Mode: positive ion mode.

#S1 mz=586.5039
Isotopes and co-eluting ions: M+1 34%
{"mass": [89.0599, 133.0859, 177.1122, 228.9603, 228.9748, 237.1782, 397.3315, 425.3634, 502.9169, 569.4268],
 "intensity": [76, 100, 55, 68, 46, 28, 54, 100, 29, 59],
 "assignment": ["", "", "", "", "", "", "C24H45O4+", "C26H49O4+", "", ""]}
Result: Ion formula probably C34H68NO6+. RT = 781 s Energy setting: 23.

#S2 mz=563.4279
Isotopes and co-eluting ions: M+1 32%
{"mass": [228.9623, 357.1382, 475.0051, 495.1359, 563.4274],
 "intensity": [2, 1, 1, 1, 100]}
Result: Ion formula C32H60NaO6+; adduct and structure open. Another ion of the same compound would help confirm this. RT = 781 s Energy setting: 23.

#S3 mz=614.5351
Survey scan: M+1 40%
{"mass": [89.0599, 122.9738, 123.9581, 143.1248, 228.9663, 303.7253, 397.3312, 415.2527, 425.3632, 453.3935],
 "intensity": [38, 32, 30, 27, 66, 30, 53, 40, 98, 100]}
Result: C36H72NO6+; most likely C36H68O6 as [M+NH4]+. No structure assigned. Much of the strong signal is not assigned to this ion. RT = 781 s Energy setting: 23.

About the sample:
Species: Homo sapiens
Acquired on: Thermo Orbitrap Exploris 240
Study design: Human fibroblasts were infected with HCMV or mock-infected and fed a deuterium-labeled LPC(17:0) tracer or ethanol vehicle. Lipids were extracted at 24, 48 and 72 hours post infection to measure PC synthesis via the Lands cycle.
Time: 72 hours post infection
Strain: HFF-hTERT fibroblasts
Treatment: HCMV infection (TB40/E-GFP)
Material: cultured fibroblast cells
Run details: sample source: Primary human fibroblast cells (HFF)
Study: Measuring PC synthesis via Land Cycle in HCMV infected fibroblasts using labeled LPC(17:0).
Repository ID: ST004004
